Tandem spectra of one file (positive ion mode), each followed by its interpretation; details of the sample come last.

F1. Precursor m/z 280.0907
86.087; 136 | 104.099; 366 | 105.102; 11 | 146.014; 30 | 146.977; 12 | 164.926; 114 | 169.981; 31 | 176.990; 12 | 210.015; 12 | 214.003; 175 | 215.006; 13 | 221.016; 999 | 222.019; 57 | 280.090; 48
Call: Ion formula C8H20NNaO6P+; adduct and structure open. This scan alone may not settle the call. Some main peaks are unassigned, so the spectrum may be mixed. RT 0.6 min.

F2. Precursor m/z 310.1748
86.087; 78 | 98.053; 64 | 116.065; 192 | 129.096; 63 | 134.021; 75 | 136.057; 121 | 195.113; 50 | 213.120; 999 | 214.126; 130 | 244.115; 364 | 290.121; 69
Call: Ion formula probably C15H24N3O4+. This scan alone may not settle the call. Some main peaks are unassigned, so the spectrum may be mixed. RT 1.1 min.

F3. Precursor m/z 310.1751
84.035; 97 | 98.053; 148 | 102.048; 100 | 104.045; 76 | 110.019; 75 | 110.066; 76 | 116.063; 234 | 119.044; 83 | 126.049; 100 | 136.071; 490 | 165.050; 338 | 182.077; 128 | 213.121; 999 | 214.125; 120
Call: Ion formula probably C15H24N3O4+. This scan alone may not settle the call. Some main peaks are unassigned, so the spectrum may be mixed. RT 1.3 min.

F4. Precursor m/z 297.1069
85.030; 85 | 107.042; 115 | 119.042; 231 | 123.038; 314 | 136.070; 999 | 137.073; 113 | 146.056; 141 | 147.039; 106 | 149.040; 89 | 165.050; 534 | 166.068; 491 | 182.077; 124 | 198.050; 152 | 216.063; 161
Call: Ion formula probably C13H17N2O6+. This scan alone may not settle the call. Some main peaks are unassigned, so the spectrum may be mixed. RT 1.3 min.

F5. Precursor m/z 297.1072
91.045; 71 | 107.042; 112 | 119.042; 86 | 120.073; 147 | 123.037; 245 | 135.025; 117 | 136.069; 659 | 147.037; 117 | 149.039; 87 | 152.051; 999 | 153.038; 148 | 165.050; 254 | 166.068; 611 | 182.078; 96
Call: Ion formula probably C13H17N2O6+. This scan alone may not settle the call. Some main peaks are unassigned, so the spectrum may be mixed. RT 1.4 min.

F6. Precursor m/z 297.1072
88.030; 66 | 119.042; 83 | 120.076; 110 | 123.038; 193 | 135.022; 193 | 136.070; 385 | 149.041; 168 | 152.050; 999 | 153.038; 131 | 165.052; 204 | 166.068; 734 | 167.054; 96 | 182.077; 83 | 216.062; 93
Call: Ion formula probably C13H17N2O6+. This scan alone may not settle the call. Some main peaks are unassigned, so the spectrum may be mixed. RT 1.5 min.

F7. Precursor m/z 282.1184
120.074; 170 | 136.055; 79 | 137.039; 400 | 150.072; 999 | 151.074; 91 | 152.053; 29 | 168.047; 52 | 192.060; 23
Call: Ion formula probably C11H16N5O4+. This scan alone may not settle the call. Some main peaks are unassigned, so the spectrum may be mixed. RT 1.5 min.

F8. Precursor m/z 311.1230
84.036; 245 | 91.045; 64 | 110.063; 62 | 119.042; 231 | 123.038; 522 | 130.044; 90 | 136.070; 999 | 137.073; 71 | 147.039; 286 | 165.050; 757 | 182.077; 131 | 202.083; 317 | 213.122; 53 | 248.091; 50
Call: Ion formula probably C14H19N2O6+. This scan alone may not settle the call. Some main peaks are unassigned, so the spectrum may be mixed. RT 1.7 min.

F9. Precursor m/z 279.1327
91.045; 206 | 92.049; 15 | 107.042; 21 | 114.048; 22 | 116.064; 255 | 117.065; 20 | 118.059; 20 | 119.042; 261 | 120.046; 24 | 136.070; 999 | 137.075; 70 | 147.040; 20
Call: Ion formula probably C14H19N2O4+. This scan alone may not settle the call. Some main peaks are unassigned, so the spectrum may be mixed. RT 2.1 min.

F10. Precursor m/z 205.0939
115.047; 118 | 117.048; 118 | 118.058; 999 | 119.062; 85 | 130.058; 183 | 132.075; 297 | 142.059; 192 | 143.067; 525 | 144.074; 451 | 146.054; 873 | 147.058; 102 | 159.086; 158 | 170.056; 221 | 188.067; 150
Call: Mass differences fit NH3 to 188.067, H2O + NH3 to 170.056. Formula: undetermined. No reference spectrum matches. RT 2.6 min.

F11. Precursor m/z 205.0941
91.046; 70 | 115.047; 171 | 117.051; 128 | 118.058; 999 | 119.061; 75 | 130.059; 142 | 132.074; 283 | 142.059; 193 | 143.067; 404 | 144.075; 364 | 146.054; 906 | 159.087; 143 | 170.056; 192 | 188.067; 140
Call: Mass differences fit NH3 to 188.067. Formula: undetermined. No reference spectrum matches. RT 2.6 min.

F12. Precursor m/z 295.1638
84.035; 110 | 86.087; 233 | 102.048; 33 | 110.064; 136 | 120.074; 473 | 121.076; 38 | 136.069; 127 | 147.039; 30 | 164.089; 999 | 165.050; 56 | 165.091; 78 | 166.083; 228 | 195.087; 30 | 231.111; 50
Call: Ion formula probably C15H23N2O4+. This scan alone may not settle the call. Some main peaks are unassigned, so the spectrum may be mixed. RT 3.2 min.

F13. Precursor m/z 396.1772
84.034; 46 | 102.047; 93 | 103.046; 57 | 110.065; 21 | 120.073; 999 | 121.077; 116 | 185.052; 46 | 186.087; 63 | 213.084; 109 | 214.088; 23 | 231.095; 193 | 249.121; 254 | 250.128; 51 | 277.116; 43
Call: Ion formula C18H26N3O7+; adduct and structure open. This scan alone may not settle the call. Some main peaks are unassigned, so the spectrum may be mixed. RT 3.2 min.

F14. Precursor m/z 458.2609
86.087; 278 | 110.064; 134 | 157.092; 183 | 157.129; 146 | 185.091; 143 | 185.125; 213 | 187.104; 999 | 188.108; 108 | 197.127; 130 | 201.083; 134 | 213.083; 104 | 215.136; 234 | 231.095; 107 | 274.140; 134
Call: Ion formula C20H36N5O7+; adduct and structure open. This scan alone may not settle the call. RT 3.3 min.

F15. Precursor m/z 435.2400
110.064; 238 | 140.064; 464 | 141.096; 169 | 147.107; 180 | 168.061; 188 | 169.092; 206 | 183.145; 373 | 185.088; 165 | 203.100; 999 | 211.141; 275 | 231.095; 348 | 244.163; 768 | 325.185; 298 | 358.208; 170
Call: Likely magnesium adduct ion: MgC15H38N3O8Na+. (p = 0.59). RT 3.4 min.

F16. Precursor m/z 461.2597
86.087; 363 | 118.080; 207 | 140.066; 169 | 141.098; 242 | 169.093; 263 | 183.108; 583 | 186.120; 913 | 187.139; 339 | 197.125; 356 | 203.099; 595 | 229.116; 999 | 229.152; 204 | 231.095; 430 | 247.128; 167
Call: Ion formula C20H37N4O8+; adduct and structure open. This scan alone may not settle the call. RT 3.5 min.

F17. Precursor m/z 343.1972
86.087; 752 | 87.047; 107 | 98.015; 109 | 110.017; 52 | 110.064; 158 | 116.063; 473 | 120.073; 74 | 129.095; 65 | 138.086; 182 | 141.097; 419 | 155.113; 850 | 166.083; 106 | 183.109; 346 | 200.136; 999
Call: Ion formula C15H27N4O5+; adduct and structure open. This scan alone may not settle the call. RT 3.5 min.

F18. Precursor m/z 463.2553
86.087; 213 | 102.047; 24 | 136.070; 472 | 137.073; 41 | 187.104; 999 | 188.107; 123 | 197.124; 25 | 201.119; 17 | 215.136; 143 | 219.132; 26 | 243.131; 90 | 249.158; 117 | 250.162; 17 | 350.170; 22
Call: Ion formula C23H35N4O6+; adduct and structure open. This scan alone may not settle the call. RT 3.6 min.

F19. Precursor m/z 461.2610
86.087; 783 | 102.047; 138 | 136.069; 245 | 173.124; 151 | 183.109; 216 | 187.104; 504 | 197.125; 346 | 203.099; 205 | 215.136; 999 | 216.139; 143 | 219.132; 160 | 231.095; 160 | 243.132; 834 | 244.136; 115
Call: Ion formula C20H37N4O8+; adduct and structure open. This scan alone may not settle the call. RT 3.6 min.

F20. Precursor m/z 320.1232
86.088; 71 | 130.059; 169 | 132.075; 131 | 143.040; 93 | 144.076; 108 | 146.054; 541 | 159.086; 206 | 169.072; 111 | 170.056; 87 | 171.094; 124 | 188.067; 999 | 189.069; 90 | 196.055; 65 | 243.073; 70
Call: Ion formula probably C15H18N3O5+. This scan alone may not settle the call. RT 3.6 min.

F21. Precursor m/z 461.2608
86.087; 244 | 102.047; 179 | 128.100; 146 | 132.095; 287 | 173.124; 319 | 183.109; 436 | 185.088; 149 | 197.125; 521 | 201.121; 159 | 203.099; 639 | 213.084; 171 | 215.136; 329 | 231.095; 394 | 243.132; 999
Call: Ion formula C20H37N4O8+; adduct and structure open. This scan alone may not settle the call. RT 3.6 min.

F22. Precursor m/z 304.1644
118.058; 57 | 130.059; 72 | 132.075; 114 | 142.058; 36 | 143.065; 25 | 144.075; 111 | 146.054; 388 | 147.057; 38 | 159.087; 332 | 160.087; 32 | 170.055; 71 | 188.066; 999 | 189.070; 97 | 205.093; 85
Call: Ion formula probably C16H22N3O3+. This scan alone may not settle the call. Some main peaks are unassigned, so the spectrum may be mixed. RT 3.8 min.

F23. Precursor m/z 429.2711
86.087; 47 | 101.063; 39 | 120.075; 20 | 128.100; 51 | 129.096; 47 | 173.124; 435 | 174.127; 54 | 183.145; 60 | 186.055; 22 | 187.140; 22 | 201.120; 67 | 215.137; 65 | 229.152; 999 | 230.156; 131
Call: Ion formula C20H37N4O6+; adduct and structure open. This scan alone may not settle the call. Some main peaks are unassigned, so the spectrum may be mixed. RT 3.8 min.

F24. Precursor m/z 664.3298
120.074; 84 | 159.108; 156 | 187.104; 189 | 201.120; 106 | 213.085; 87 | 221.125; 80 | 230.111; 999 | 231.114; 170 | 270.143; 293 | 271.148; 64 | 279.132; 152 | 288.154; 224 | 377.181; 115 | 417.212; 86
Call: Ion C30H46N7O10+, likely [M+H]+ of C30H45N7O10; structure open. RT 3.8 min.

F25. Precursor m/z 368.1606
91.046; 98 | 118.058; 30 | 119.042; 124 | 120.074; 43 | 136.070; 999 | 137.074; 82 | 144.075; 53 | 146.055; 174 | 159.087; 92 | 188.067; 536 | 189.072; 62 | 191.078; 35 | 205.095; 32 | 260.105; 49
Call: Ion formula probably C20H22N3O4+. Some main peaks are unassigned, so the spectrum may be mixed. RT 3.9 min.

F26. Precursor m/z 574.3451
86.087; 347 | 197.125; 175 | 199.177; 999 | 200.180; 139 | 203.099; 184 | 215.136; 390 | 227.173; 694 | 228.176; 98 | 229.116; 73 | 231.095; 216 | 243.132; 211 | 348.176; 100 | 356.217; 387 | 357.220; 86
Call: Ion formula C26H48N5O9+; adduct and structure open. This scan alone may not settle the call. RT 3.9 min.

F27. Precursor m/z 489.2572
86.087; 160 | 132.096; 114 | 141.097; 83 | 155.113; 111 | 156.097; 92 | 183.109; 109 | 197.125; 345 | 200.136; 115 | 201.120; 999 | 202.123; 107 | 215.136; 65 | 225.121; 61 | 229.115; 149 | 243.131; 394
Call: Ion formula C21H37N4O9+; adduct and structure open. This scan alone may not settle the call. Some main peaks are unassigned, so the spectrum may be mixed. RT 4.0 min.

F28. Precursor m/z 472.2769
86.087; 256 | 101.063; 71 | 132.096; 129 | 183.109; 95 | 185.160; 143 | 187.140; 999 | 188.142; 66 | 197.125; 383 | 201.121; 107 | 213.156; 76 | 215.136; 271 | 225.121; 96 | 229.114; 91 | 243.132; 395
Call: Ion formula probably C21H38N5O7+. Another ion of the same compound would help confirm this. Some main peaks are unassigned, so the spectrum may be mixed. RT 4.0 min.

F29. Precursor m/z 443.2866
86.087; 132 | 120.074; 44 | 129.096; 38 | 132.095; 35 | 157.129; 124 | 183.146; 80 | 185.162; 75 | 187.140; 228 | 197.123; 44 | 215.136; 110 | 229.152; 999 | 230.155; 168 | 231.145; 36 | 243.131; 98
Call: Ion formula probably C21H39N4O6+. Some main peaks are unassigned, so the spectrum may be mixed. RT 4.0 min.

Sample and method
Source: Kyphosus hawaiiensis
Mass spectrometer: maXis
Preparation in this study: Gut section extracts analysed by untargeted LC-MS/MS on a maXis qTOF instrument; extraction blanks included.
Material: gut (foregut or midgut)
Setting: farmed
Treatment: Sargassum diet
Title: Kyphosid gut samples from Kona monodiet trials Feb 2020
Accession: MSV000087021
